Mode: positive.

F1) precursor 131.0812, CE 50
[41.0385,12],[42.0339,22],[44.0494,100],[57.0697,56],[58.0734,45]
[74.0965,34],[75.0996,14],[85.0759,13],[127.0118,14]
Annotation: Ion C5H11N2O2+, likely [M+H]+ of C5H10N2O2; structure open. (p = 0.88) The spectrum may be mixed. Elutes at 87 s.
Annotated peaks: m/z 41.0385 C3H5+ loss of C2H6N2O2; m/z 42.0339 C2H4N+ loss of C3H7NO2; m/z 44.0494 C2H6N+ loss of C3H5NO2; m/z 57.0697 C4H9+ loss of CH2N2O2; m/z 85.0759 C4H9N2+ loss of CH2O2

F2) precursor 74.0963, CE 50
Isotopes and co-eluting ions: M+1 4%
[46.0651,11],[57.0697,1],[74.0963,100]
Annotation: Ion formula C4H12N+; adduct and structure open. Class: Organonitrogen compounds. (p = 1.00). Elutes at 87 s.
Annotated peaks: m/z 46.0651 C2H8N+ loss of C2H4; m/z 57.0697 C4H9+ loss of NH3; m/z 74.0963 precursor

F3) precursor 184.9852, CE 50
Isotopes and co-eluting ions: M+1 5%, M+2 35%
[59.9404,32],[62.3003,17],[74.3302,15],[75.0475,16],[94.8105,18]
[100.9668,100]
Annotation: Reads as inorganic or metal-containing ion. A better scan would help confirm this. (p = 0.78). Elutes at 87 s.

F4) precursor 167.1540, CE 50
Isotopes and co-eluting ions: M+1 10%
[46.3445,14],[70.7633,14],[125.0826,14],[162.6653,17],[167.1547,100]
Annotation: Ion formula probably C10H19N2+. A better scan would help confirm this. Elutes at 87 s.

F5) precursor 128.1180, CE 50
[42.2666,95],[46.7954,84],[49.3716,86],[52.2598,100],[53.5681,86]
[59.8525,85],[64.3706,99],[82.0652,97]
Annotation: Ion formula C6H14N3+; adduct and structure open. A better scan would help confirm this. Much of the strong signal is not assigned to this ion. The spectrum may be mixed. Elutes at 87 s.

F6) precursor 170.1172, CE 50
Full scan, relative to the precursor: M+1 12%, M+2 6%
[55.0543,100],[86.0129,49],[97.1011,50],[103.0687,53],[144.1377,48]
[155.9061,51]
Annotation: Ion formula probably C9H16NO2+. Elutes at 87 s.

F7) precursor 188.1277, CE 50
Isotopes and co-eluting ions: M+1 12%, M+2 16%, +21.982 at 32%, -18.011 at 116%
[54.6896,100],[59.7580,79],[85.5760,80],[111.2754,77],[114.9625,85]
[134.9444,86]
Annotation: Ion formula probably C9H18NO3+. This ion alone may not settle the call. Much of the strong signal is not assigned to this ion. Elutes at 87 s.

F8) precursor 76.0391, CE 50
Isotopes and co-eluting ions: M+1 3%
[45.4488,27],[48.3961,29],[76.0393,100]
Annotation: Ion formula probably C2H6NO2+. A better scan would help confirm this. Elutes at 87 s.

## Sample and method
MS platform: Thermo Orbitrap Exploris 240
Run type: blank
Data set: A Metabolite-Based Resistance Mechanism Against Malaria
